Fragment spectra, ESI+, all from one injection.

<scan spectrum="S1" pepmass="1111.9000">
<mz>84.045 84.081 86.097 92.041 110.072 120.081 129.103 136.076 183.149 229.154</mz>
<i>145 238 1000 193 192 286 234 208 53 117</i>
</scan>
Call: By mass alone: 110.072 C5H8N3+, 86.097 C5H12N+, 84.081 C5H10N+, 84.045 C4H6NO+. Commonly read as 110.072 (histidine immonium), 86.097 (leucine or isoleucine immonium), 84.081 (lysine or pipecolate immonium), though other structures fit. Retention time: 10.5 min.

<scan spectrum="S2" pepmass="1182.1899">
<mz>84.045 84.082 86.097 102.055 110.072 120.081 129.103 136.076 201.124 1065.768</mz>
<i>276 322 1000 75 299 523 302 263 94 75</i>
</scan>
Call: By mass alone: 136.076 C8H10NO+, 110.072 C5H8N3+, 102.055 C4H8NO2+, 86.097 C5H12N+, 84.082 C5H10N+, 84.045 C4H6NO+. Commonly read as 136.076 (tyrosine immonium), 110.072 (histidine immonium), 86.097 (leucine or isoleucine immonium), though other structures fit. Retention time: 10.5 min.

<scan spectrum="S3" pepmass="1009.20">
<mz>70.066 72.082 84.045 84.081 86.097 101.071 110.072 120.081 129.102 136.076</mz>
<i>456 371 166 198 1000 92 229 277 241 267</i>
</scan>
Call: By mass alone: 110.072 C5H8N3+, 101.071 C4H9N2O+, 86.097 C5H12N+, 84.081 C5H10N+, 84.045 C4H6NO+, 72.082 C4H10N+, 70.066 C4H8N+. Commonly read as 110.072 (histidine immonium), 84.081 (lysine or pipecolate immonium), 84.045 (glutamate or glutamine fragment), though other structures fit. Retention time: 10.5 min.

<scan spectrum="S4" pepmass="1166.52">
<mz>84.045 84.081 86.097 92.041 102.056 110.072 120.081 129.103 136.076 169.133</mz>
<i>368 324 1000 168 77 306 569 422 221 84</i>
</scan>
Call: By mass alone: 136.076 C8H10NO+, 102.056 C4H8NO2+, 86.097 C5H12N+, 84.081 C5H10N+, 84.045 C4H6NO+. Commonly read as 136.076 (tyrosine immonium), 86.097 (leucine or isoleucine immonium), 84.081 (lysine or pipecolate immonium), though other structures fit. Retention time: 10.5 min.

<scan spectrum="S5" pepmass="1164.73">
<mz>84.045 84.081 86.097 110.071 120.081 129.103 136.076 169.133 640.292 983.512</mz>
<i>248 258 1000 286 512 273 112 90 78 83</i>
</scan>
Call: By mass alone: 136.076 C8H10NO+, 110.071 C5H8N3+, 86.097 C5H12N+, 84.081 C5H10N+, 84.045 C4H6NO+. Commonly read as 110.071 (histidine immonium), 86.097 (leucine or isoleucine immonium), 84.081 (lysine or pipecolate immonium), though other structures fit. Retention time: 10.5 min.

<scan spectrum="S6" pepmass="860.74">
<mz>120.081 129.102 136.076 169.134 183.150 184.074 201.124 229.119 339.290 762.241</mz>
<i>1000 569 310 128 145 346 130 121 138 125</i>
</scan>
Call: Unknown. Retention time: 10.5 min.

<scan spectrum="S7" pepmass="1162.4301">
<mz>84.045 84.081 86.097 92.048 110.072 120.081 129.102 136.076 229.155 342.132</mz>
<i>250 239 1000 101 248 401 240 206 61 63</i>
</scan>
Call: By mass alone: 110.072 C5H8N3+, 86.097 C5H12N+, 84.081 C5H10N+, 84.045 C4H6NO+. Commonly read as 110.072 (histidine immonium), 86.097 (leucine or isoleucine immonium), 84.081 (lysine or pipecolate immonium), though other structures fit. Retention time: 10.5 min.

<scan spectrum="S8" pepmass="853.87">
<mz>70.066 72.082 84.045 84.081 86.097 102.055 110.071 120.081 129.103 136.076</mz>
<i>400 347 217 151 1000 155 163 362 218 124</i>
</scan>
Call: By mass alone: 110.071 C5H8N3+, 102.055 C4H8NO2+, 86.097 C5H12N+, 84.081 C5H10N+, 84.045 C4H6NO+, 72.082 C4H10N+, 70.066 C4H8N+. Commonly read as 110.071 (histidine immonium), 84.081 (lysine or pipecolate immonium), 84.045 (glutamate or glutamine fragment), though other structures fit. Retention time: 10.5 min.

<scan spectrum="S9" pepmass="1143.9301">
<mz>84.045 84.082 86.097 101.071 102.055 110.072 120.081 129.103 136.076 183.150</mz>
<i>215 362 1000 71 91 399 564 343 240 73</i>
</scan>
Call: By mass alone: 136.076 C8H10NO+, 102.055 C4H8NO2+, 101.071 C4H9N2O+, 86.097 C5H12N+, 84.082 C5H10N+, 84.045 C4H6NO+. Commonly read as 136.076 (tyrosine immonium), 86.097 (leucine or isoleucine immonium), 84.082 (lysine or pipecolate immonium), though other structures fit. Retention time: 10.5 min.

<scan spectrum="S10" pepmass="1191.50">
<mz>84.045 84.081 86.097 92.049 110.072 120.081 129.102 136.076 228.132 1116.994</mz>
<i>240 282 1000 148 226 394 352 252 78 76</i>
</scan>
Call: By mass alone: 136.076 C8H10NO+, 110.072 C5H8N3+, 86.097 C5H12N+, 84.081 C5H10N+, 84.045 C4H6NO+. Commonly read as 136.076 (tyrosine immonium), 110.072 (histidine immonium), 84.081 (lysine or pipecolate immonium), though other structures fit. Retention time: 10.5 min.

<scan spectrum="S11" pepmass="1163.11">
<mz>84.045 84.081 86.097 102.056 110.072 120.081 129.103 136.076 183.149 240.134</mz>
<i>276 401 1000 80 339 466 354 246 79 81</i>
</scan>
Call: By mass alone: 136.076 C8H10NO+, 102.056 C4H8NO2+, 86.097 C5H12N+, 84.081 C5H10N+, 84.045 C4H6NO+. Commonly read as 136.076 (tyrosine immonium), 86.097 (leucine or isoleucine immonium), 84.081 (lysine or pipecolate immonium), though other structures fit. Retention time: 10.5 min.

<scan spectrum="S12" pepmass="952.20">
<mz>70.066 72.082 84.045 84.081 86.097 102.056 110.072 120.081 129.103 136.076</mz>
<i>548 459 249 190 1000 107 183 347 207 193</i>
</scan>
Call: By mass alone: 136.076 C8H10NO+, 110.072 C5H8N3+, 102.056 C4H8NO2+, 86.097 C5H12N+, 84.081 C5H10N+, 84.045 C4H6NO+, 72.082 C4H10N+, 70.066 C4H8N+. Commonly read as 136.076 (tyrosine immonium), 110.072 (histidine immonium), 84.081 (lysine or pipecolate immonium), though other structures fit. Retention time: 10.5 min.

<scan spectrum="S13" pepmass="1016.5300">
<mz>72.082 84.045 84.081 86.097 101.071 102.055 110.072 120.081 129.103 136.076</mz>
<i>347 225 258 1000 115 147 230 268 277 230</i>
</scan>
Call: By mass alone: 102.055 C4H8NO2+, 101.071 C4H9N2O+, 86.097 C5H12N+, 84.081 C5H10N+, 84.045 C4H6NO+, 72.082 C4H10N+. Commonly read as 84.081 (lysine or pipecolate immonium), 84.045 (glutamate or glutamine fragment), though other structures fit. Retention time: 10.5 min.

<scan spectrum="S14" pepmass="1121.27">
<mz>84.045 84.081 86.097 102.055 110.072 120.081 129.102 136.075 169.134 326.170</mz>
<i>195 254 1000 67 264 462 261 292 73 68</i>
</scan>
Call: By mass alone: 102.055 C4H8NO2+, 86.097 C5H12N+, 84.081 C5H10N+, 84.045 C4H6NO+. Commonly read as 86.097 (leucine or isoleucine immonium), 84.081 (lysine or pipecolate immonium), 84.045 (glutamate or glutamine fragment), though other structures fit. Retention time: 10.6 min.

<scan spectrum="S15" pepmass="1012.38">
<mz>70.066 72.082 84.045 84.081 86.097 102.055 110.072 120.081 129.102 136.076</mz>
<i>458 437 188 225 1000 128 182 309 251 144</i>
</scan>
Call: By mass alone: 136.076 C8H10NO+, 102.055 C4H8NO2+, 86.097 C5H12N+, 84.081 C5H10N+, 84.045 C4H6NO+, 72.082 C4H10N+, 70.066 C4H8N+. Commonly read as 86.097 (leucine or isoleucine immonium), 84.081 (lysine or pipecolate immonium), 84.045 (glutamate or glutamine fragment), though other structures fit. Retention time: 10.6 min.

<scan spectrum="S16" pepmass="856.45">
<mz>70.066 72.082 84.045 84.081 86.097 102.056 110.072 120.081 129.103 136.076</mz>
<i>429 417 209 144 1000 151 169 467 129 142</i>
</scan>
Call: By mass alone: 110.072 C5H8N3+, 102.056 C4H8NO2+, 86.097 C5H12N+, 84.081 C5H10N+, 84.045 C4H6NO+, 72.082 C4H10N+, 70.066 C4H8N+. Commonly read as 110.072 (histidine immonium), 84.045 (glutamate or glutamine fragment), 70.066 (proline immonium), though other structures fit. Retention time: 10.6 min.

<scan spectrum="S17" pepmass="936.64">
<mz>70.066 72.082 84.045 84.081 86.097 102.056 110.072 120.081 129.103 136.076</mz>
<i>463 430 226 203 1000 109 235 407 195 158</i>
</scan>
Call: By mass alone: 136.076 C8H10NO+, 102.056 C4H8NO2+, 86.097 C5H12N+, 84.081 C5H10N+, 84.045 C4H6NO+, 72.082 C4H10N+, 70.066 C4H8N+. Commonly read as 136.076 (tyrosine immonium), 84.081 (lysine or pipecolate immonium), 84.045 (glutamate or glutamine fragment), though other structures fit. Retention time: 10.6 min.

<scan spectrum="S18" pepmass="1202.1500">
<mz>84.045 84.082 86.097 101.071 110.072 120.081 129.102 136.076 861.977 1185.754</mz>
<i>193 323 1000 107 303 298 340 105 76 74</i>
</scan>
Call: By mass alone: 101.071 C4H9N2O+, 86.097 C5H12N+, 84.082 C5H10N+, 84.045 C4H6NO+. Commonly read as 86.097 (leucine or isoleucine immonium), 84.082 (lysine or pipecolate immonium), 84.045 (glutamate or glutamine fragment), though other structures fit. Retention time: 10.6 min.

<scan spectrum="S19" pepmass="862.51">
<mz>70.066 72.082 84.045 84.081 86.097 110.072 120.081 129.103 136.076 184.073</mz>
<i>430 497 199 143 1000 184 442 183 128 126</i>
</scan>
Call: By mass alone: 136.076 C8H10NO+, 110.072 C5H8N3+, 86.097 C5H12N+, 84.081 C5H10N+, 84.045 C4H6NO+, 72.082 C4H10N+, 70.066 C4H8N+. Commonly read as 110.072 (histidine immonium), 84.045 (glutamate or glutamine fragment), 70.066 (proline immonium), though other structures fit. Retention time: 10.6 min.

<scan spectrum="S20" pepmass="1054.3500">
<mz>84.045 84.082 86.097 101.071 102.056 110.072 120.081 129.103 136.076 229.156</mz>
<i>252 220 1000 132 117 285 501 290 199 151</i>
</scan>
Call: By mass alone: 136.076 C8H10NO+, 110.072 C5H8N3+, 102.056 C4H8NO2+, 101.071 C4H9N2O+, 86.097 C5H12N+, 84.082 C5H10N+, 84.045 C4H6NO+. Commonly read as 136.076 (tyrosine immonium), 110.072 (histidine immonium), 86.097 (leucine or isoleucine immonium), though other structures fit. Retention time: 10.6 min.

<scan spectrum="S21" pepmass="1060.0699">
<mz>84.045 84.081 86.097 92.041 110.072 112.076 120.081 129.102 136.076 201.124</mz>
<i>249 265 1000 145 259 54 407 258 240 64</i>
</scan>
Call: By mass alone: 136.076 C8H10NO+, 112.076 C6H10NO+, 86.097 C5H12N+, 84.081 C5H10N+, 84.045 C4H6NO+. Commonly read as 136.076 (tyrosine immonium), 86.097 (leucine or isoleucine immonium), 84.081 (lysine or pipecolate immonium), though other structures fit. Retention time: 10.6 min.

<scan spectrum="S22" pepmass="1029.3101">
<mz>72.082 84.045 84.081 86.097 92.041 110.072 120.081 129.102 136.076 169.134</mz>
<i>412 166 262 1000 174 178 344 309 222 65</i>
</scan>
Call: By mass alone: 169.134 C9H17N2O+, 136.076 C8H10NO+, 86.097 C5H12N+, 84.081 C5H10N+, 84.045 C4H6NO+, 72.082 C4H10N+. Commonly read as 136.076 (tyrosine immonium), 86.097 (leucine or isoleucine immonium), 84.081 (lysine or pipecolate immonium), though other structures fit. Retention time: 10.6 min.

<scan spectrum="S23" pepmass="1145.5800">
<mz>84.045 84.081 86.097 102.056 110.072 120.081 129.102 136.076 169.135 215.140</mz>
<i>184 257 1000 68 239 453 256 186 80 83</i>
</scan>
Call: By mass alone: 169.135 C9H17N2O+, 110.072 C5H8N3+, 102.056 C4H8NO2+, 86.097 C5H12N+, 84.081 C5H10N+, 84.045 C4H6NO+. Commonly read as 110.072 (histidine immonium), 86.097 (leucine or isoleucine immonium), 84.081 (lysine or pipecolate immonium), though other structures fit. Retention time: 10.6 min.

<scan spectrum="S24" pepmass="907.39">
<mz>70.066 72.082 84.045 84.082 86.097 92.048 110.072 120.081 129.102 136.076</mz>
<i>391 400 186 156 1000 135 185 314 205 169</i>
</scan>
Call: By mass alone: 110.072 C5H8N3+, 86.097 C5H12N+, 84.082 C5H10N+, 84.045 C4H6NO+, 72.082 C4H10N+, 70.066 C4H8N+. Commonly read as 110.072 (histidine immonium), 84.082 (lysine or pipecolate immonium), 84.045 (glutamate or glutamine fragment), though other structures fit. Retention time: 10.6 min.

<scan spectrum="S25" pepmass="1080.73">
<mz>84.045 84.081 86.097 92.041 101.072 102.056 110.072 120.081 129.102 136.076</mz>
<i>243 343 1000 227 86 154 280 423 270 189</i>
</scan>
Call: By mass alone: 136.076 C8H10NO+, 102.056 C4H8NO2+, 101.072 C4H9N2O+, 86.097 C5H12N+, 84.081 C5H10N+, 84.045 C4H6NO+. Commonly read as 136.076 (tyrosine immonium), 86.097 (leucine or isoleucine immonium), 84.081 (lysine or pipecolate immonium), though other structures fit. Retention time: 10.6 min.

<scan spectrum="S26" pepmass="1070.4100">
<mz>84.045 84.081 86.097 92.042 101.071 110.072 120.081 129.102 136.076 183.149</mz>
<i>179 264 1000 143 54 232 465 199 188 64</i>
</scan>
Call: By mass alone: 101.071 C4H9N2O+, 86.097 C5H12N+, 84.081 C5H10N+, 84.045 C4H6NO+. Commonly read as 86.097 (leucine or isoleucine immonium), 84.081 (lysine or pipecolate immonium), 84.045 (glutamate or glutamine fragment), though other structures fit. Retention time: 10.6 min.

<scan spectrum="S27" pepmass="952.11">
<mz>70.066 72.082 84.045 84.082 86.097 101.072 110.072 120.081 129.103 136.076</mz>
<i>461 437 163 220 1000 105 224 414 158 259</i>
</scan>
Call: By mass alone: 110.072 C5H8N3+, 101.072 C4H9N2O+, 86.097 C5H12N+, 84.082 C5H10N+, 84.045 C4H6NO+, 72.082 C4H10N+, 70.066 C4H8N+. Commonly read as 110.072 (histidine immonium), 84.082 (lysine or pipecolate immonium), 84.045 (glutamate or glutamine fragment), though other structures fit. Retention time: 10.6 min.

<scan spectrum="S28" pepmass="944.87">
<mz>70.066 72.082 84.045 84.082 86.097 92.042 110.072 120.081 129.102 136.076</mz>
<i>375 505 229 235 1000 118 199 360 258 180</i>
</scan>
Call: By mass alone: 110.072 C5H8N3+, 86.097 C5H12N+, 84.082 C5H10N+, 84.045 C4H6NO+, 72.082 C4H10N+, 70.066 C4H8N+. Commonly read as 110.072 (histidine immonium), 84.082 (lysine or pipecolate immonium), 84.045 (glutamate or glutamine fragment), though other structures fit. Retention time: 10.6 min.

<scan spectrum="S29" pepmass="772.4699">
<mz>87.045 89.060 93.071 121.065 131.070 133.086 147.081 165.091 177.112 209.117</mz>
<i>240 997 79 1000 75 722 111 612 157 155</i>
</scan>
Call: By mass alone: 133.086 C6H13O3+, 131.070 C6H11O3+, 121.065 C8H9O+, 93.071 C7H9+, 89.060 C4H9O2+, 87.045 C4H7O2+. Commonly read as 133.086 (polyethylene glycol unit), 89.060 (polyethylene glycol unit), though other structures fit. Retention time: 10.6 min.

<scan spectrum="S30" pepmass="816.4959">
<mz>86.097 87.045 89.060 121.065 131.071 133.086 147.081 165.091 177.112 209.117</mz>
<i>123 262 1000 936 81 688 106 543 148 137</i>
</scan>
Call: By mass alone: 133.086 C6H13O3+, 131.071 C6H11O3+, 121.065 C8H9O+, 89.060 C4H9O2+, 87.045 C4H7O2+, 86.097 C5H12N+. Commonly read as 133.086 (polyethylene glycol unit), 89.060 (polyethylene glycol unit), though other structures fit. Retention time: 10.6 min.

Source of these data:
Source: Nostoc punctiforme
Acquired on: Q Exactive
Study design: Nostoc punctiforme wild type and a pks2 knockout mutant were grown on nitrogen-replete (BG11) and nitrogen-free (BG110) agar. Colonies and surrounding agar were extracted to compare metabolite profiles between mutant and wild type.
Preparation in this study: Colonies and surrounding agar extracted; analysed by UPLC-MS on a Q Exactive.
Strain: ATCC 29133 (PCC 73102)
Genotype: pks2 knockout
Data set: Nostoc punctiforme ATCC 29133
